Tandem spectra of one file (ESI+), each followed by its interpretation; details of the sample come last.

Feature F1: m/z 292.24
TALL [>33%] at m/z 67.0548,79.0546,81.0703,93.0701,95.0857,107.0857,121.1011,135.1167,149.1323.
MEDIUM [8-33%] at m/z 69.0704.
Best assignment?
Small ions: 149.1323 C11H17+, 107.0857 C8H11+, 95.0857 C7H11+, 93.0701 C7H9+, 81.0703 C6H9+, 79.0546 C6H7+, 69.0704 C5H9+, 67.0548 C5H7+. tR 378 s.

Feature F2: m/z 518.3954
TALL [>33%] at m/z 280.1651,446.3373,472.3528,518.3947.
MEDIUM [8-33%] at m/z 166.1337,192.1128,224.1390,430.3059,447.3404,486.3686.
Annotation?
Small ions: 166.1337 C9H16N3+. tR 380 s.

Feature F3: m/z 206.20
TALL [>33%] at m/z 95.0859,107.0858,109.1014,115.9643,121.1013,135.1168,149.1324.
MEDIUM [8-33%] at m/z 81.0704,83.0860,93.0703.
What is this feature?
Unknown. tR 371 s.

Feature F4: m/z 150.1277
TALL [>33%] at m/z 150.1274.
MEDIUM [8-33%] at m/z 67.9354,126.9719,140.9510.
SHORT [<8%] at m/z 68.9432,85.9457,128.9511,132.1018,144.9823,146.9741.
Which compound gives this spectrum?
No annotation. tR 384 s.

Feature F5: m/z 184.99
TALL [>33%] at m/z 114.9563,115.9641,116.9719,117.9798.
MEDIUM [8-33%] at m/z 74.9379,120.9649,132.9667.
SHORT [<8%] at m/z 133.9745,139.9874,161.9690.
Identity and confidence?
Likely inorganic or metal-containing ion. Confidence 0.80. tR 386 s.

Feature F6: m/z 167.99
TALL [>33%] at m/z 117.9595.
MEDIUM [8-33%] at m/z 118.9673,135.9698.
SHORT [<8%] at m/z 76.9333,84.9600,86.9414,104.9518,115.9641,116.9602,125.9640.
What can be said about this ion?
Likely inorganic or metal-containing ion. Confidence 0.80. tR 386 s.

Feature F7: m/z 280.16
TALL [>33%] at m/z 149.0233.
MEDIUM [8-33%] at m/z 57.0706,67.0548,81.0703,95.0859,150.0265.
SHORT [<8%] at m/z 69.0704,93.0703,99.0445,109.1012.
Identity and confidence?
Small ions: 67.0548 C5H7+. tR 363 s.

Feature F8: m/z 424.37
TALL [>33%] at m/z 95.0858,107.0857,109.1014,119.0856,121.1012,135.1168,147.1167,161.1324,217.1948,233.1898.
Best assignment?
Small ions: 161.1324 C12H17+, 147.1167 C11H15+, 119.0856 C9H11+, 109.1014 C8H13+, 107.0857 C8H11+, 95.0858 C7H11+. tR 375 s.

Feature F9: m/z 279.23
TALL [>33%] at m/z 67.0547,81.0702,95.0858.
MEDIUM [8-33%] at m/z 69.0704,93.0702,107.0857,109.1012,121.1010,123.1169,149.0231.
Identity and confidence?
Small ions: 123.1169 C9H15+, 109.1012 C8H13+, 69.0704 C5H9+, 67.0547 C5H7+. tR 385 s.

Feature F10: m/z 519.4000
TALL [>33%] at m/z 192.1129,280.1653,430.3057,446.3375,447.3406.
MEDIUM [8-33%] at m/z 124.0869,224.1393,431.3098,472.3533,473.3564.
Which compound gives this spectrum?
Small ions: 124.0869 C6H10N3+. tR 377 s.

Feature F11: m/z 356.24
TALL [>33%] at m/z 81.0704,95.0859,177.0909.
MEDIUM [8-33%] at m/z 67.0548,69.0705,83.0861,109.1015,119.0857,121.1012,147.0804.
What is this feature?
Small ions: 119.0857 C9H11+, 109.1015 C8H13+, 95.0859 C7H11+, 83.0861 C6H11+, 81.0704 C6H9+, 69.0705 C5H9+, 67.0548 C5H7+. tR 370 s.

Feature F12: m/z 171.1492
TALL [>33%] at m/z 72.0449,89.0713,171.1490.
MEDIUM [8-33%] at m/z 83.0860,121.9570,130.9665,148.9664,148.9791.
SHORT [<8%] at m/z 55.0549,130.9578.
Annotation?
Small ions: 89.0713 C3H9N2O+, 83.0860 C6H11+, 72.0449 C3H6NO+. tR 373 s.

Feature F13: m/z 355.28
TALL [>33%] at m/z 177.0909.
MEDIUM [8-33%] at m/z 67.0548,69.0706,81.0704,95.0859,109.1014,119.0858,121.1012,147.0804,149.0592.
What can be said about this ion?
Small ions: 119.0858 C9H11+, 109.1014 C8H13+, 95.0859 C7H11+, 81.0704 C6H9+, 67.0548 C5H7+. tR 369 s.

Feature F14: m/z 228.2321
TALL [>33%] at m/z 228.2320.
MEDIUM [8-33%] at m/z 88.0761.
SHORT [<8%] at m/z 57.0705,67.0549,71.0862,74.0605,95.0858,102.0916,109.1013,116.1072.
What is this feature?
Small ions: 116.1072 C6H14NO+, 102.0916 C5H12NO+, 88.0761 C4H10NO+, 74.0605 C3H8NO+. tR 379 s.

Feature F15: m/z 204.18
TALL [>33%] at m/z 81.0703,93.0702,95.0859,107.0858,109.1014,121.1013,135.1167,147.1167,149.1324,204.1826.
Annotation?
Not annotated. tR 371 s.

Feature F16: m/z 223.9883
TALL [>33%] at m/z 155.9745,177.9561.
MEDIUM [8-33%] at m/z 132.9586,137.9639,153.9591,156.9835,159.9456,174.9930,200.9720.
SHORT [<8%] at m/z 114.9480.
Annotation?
Likely inorganic or metal-containing ion. Confidence 0.80. tR 384 s.

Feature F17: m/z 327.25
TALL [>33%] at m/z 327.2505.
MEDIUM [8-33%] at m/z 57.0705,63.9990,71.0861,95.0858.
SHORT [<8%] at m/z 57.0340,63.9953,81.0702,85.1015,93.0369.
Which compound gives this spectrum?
Small ions: 95.0858 C7H11+, 85.1015 C6H13+, 81.0702 C6H9+, 71.0861 C5H11+, 57.0340 C3H5O+. tR 380 s.

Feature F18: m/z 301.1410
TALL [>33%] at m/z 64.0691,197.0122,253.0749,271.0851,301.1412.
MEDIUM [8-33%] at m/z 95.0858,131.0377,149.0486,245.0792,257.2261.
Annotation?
Small ions: 95.0858 C7H11+. tR 362 s.

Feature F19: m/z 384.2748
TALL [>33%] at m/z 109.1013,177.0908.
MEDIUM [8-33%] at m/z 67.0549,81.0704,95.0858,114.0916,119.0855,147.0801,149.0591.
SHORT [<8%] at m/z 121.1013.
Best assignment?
Small ions: 147.0801 C10H11O+, 119.0855 C9H11+, 114.0916 C6H12NO+, 109.1013 C8H13+, 95.0858 C7H11+, 81.0704 C6H9+. tR 367 s.

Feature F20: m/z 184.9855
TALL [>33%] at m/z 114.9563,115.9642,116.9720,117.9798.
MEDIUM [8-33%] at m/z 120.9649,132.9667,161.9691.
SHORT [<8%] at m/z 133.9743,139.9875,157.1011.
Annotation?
Likely inorganic or metal-containing ion. Confidence 0.80. tR 382 s.

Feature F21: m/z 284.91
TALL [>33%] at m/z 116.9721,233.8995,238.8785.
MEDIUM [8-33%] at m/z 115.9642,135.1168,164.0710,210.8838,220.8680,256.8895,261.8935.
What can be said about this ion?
Likely inorganic or metal-containing ion. Confidence 0.80. tR 373 s.

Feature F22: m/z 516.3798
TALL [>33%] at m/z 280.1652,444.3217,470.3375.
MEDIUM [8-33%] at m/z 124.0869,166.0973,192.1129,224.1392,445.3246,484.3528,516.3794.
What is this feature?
Small ions: 166.0973 C8H12N3O+, 124.0869 C6H10N3+. tR 364 s.

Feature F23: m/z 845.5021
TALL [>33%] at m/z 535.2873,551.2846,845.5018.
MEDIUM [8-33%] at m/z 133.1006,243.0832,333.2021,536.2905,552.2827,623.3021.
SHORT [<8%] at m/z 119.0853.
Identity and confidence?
Small ions: 119.0853 C9H11+. tR 378 s.

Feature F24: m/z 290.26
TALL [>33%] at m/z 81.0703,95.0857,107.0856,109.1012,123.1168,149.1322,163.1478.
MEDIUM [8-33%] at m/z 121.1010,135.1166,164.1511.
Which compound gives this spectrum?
Small ions: 163.1478 C12H19+, 149.1322 C11H17+, 123.1168 C9H15+, 109.1012 C8H13+, 107.0856 C8H11+, 95.0857 C7H11+, 81.0703 C6H9+. tR 385 s.

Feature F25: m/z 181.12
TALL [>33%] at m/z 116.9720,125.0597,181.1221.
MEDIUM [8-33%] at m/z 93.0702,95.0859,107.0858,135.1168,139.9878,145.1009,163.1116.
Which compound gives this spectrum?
Small ions: 107.0858 C8H11+. tR 366 s.

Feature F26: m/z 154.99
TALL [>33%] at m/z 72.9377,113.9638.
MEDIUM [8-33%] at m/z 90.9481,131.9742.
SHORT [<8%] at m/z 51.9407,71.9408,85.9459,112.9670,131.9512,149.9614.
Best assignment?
Likely inorganic or metal-containing ion. Confidence 0.80. tR 378 s.

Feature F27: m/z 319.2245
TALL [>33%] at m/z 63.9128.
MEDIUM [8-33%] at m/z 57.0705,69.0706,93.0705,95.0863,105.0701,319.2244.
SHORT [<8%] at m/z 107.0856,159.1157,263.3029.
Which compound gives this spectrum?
Small ions: 107.0856 C8H11+, 105.0701 C8H9+, 93.0705 C7H9+. tR 375 s.

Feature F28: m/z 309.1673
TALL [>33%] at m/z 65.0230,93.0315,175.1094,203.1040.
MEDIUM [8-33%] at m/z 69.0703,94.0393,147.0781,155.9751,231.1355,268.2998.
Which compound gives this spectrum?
Small ions: 69.0703 C5H9+. tR 365 s.

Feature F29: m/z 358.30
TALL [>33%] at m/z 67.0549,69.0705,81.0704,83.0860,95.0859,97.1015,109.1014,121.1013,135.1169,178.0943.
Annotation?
Small ions: 109.1014 C8H13+, 97.1015 C7H13+, 95.0859 C7H11+, 83.0860 C6H11+, 81.0704 C6H9+, 69.0705 C5H9+. tR 368 s.

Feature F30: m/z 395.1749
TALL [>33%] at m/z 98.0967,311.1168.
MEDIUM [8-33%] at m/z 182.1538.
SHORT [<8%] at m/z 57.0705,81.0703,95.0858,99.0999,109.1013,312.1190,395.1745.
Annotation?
Small ions: 98.0967 C6H12N+. tR 383 s.

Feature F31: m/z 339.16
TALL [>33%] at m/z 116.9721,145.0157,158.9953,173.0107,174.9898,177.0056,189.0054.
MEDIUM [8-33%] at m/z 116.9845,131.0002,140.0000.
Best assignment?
Unknown. tR 374 s.

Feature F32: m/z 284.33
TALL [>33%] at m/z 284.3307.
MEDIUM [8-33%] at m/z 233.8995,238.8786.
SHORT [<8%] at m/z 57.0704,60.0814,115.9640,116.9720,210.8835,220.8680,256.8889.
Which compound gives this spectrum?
Small ions: 60.0814 C3H10N+, 57.0704 C4H9+. tR 361 s.

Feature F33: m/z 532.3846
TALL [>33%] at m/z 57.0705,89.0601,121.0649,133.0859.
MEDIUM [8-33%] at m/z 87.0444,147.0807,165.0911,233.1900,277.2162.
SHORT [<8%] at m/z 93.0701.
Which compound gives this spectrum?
Small ions: 121.0649 C8H9O+, 93.0701 C7H9+, 89.0601 C4H9O2+, 87.0444 C4H7O2+. Possible markers: 89.0601 (polyethylene glycol unit). tR 360 s.

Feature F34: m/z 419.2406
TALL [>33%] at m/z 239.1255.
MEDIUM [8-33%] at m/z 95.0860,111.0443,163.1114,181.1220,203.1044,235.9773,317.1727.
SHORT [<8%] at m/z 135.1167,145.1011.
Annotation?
Small ions: 145.1011 C11H13+, 111.0443 C6H7O2+, 95.0860 C7H11+. tR 366 s.

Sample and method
Sample origin: Euphorbiaceae
Acquired on: Q-Exactive Plus
Preparation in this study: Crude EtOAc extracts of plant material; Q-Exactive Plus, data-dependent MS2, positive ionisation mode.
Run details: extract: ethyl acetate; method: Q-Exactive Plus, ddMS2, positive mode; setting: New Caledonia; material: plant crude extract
Dataset: New Caledonian Euphorbiaceae part1
